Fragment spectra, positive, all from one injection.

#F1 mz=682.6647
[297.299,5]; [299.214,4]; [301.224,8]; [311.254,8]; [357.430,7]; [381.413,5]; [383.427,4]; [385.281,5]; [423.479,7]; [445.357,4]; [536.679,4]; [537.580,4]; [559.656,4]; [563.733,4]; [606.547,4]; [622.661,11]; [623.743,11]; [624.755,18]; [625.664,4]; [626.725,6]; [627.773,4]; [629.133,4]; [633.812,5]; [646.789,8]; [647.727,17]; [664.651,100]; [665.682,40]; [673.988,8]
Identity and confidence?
Best ion formula, uncertain: C43H88NO4+. RT 68.2 min.

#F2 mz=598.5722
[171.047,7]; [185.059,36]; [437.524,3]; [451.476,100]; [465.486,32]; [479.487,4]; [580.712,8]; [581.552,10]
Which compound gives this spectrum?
Best ion formula, uncertain: C37H76NO4+. A better scan would help confirm this. RT 67.7 min.

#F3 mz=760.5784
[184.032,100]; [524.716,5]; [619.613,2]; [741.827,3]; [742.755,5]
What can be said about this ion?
Ion formula C42H83NO8P+; adduct and structure open. A better scan would help confirm this. RT 67.6 min.

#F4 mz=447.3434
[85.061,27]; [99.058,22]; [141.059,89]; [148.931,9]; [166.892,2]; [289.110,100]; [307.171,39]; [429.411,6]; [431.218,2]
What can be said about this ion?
Best ion formula, uncertain: C28H47O4+. A better scan would help confirm this. Some main peaks are unassigned, so the spectrum may be mixed. RT 67.6 min.

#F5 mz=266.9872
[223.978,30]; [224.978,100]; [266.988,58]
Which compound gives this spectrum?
Reads as inorganic or metal-containing ion. (p = 0.80). RT 68.4 min.

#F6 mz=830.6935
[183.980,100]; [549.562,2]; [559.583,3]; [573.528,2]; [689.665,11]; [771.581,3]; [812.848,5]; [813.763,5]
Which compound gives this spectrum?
Best ion formula, uncertain: C48H97NO7P+. RT 68.8 min.

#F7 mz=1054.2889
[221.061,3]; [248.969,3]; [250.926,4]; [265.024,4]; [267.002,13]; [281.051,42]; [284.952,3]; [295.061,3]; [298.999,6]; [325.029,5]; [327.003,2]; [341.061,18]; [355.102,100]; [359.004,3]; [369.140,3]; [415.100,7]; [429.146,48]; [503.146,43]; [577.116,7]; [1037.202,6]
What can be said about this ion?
Reads as siloxane background ion. A better scan would help confirm this. (p = 0.93). RT 68.3 min.

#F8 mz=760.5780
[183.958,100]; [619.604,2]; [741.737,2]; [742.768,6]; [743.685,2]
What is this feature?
Ion formula C42H83NO8P+; adduct and structure open. A better scan would help confirm this. Some main peaks are unassigned, so the spectrum may be mixed. RT 68.7 min.

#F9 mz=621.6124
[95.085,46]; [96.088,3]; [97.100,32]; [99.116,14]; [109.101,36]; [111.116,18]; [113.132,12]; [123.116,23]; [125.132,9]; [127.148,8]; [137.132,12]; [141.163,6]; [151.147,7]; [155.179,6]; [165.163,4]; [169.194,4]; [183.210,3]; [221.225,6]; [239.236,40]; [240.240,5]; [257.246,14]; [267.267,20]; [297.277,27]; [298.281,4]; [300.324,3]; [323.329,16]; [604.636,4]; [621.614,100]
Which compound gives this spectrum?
Candidate ion formulas, none certain: C41H81O3+ (score 0.82, explains 97%). If right, neutral C41H80O3, [M+H]+. Assuming C41H81O3+: fragments: 323.329 C22H43O+, 297.277 C19H37O2+, 267.267 C18H35O+, 257.246 C16H33O2+, 239.236 C16H31O+, 221.225 C16H29+, 183.210 C13H27+, 169.194 C12H25+, 165.163 C12H21+, 155.179 C11H23+, 151.147 C11H19+, 141.163 C10H21+, 137.132 C10H17+, 127.148 C9H19+, 125.132 C9H17+, 123.116 C9H15+, 113.132 C8H17+, 111.116 C8H15+, 109.101 C8H13+, 99.116 C7H15+, 97.100 C7H13+, 95.085 C7H11+. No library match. RT 68.2 min.

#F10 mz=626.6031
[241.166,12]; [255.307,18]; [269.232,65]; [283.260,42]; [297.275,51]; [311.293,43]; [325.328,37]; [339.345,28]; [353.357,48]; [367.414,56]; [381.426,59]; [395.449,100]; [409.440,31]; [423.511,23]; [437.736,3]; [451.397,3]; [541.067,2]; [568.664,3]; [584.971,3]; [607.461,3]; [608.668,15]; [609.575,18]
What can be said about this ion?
Best ion formula, uncertain: C39H80NO4+. Some main peaks are unassigned, so the spectrum may be mixed. RT 68.5 min.

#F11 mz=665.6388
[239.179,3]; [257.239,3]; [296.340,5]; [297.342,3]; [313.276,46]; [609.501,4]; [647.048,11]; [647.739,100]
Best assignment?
Best ion formula, uncertain: C43H85O4+. Some main peaks are unassigned, so the spectrum may be mixed. RT 68.2 min.

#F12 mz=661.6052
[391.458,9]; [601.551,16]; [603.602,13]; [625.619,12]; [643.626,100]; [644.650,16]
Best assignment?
Reads as inorganic or metal-containing ion. (p = 0.65). RT 68.4 min.

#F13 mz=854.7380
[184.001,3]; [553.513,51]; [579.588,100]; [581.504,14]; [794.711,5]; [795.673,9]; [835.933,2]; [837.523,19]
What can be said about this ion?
Ion formula C51H100NO8+; adduct and structure open. A better scan would help confirm this. RT 68.2 min.

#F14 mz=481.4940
[95.085,32] C7H11+; [97.064,17] C6H9O+; [97.101,45] C7H13+; [101.059,16] C5H9O2+; [103.075,58] C5H11O2+; [107.085,17] C8H11+; [109.101,27] C8H13+; [111.080,16] C7H11O+; [111.116,22] C8H15+; [117.091,27] C6H13O2+; [121.101,33] C9H13+; [125.096,32] C8H13O+; [135.116,41] C10H15+; [139.111,38] C9H15O+; [149.132,41] C11H17+; [153.127,33] C10H17O+; [163.148,28] C12H19+; [167.142,25] C11H19O+; [177.163,21] C13H21+; [181.158,17] C12H21O+; [187.169,18] C11H23O2+; [201.184,21] C12H25O2+; [215.200,18] C13H27O2+; [229.215,23] C14H29O2+; [243.231,20] C15H31O2+; [257.247,17] C16H33O2+; [271.262,17] C17H35O2+; [481.498,100] C32H65O2+ precursor
Best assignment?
Best ion formula, uncertain: C32H65O2+. Likely class: Fatty Acyls. (p = 0.81). RT 67.5 min.

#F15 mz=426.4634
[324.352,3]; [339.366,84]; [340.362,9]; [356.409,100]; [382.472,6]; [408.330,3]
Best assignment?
Ion formula C28H60NO+; adduct and structure open. A better scan would help confirm this. Some main peaks are unassigned, so the spectrum may be mixed. RT 68.4 min.

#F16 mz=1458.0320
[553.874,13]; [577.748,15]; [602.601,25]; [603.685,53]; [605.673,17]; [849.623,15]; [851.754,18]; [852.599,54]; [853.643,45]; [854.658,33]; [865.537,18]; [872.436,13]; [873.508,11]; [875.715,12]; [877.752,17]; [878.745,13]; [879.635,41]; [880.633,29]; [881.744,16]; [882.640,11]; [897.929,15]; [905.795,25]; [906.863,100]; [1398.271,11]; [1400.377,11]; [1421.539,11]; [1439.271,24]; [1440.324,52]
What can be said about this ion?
Best ion formula, uncertain: C81H151O17P2+. This ion alone may not settle the call. Some main peaks are unassigned, so the spectrum may be mixed. RT 67.9 min.

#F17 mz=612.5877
[213.204,5]; [227.160,46]; [241.162,6]; [255.221,4]; [311.292,11] C20H39O2+; [357.102,2]; [395.440,4]; [409.431,13]; [423.453,100] C29H59O+; [437.449,15]; [451.498,3]; [593.797,2]; [594.731,5]; [595.538,9]
What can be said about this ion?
Likely formula C38H74O4 ([M+NH4]+, ion C38H78NO4+). (p = 0.81). RT 68.0 min.
Candidates for C38H74O4 [M+NH4]+, with the chance of each: 0.32 Glycol distearate, CCCCCCCCCCCCCCCCCC(=O)OCCOC(=O)CCCCCCCCCCCCCCCCC | 0.68 something else

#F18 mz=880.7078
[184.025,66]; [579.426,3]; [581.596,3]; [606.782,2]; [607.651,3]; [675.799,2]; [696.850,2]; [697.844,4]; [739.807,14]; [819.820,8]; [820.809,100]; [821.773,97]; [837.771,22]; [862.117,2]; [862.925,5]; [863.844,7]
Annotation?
Ion formula C50H100NNaO7P+; adduct and structure open. This ion alone may not settle the call. Some main peaks are unassigned, so the spectrum may be mixed. RT 67.7 min.

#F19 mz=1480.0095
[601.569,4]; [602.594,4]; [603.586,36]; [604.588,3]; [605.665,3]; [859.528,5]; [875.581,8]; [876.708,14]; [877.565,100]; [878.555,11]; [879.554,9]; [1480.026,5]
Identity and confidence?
Best ion formula, uncertain: C81H150NaO17P2+. A better scan would help confirm this. Some main peaks are unassigned, so the spectrum may be mixed. RT 68.0 min.

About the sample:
Organism or sample type: Homo sapiens
Mass spectrometer: LTQ Orbitrap Velos
Material: Calu-3 2B4 cells
Time: 3 hours
Method: lipidomics, positive mode
Treatment: icMERS-CoV infection
Data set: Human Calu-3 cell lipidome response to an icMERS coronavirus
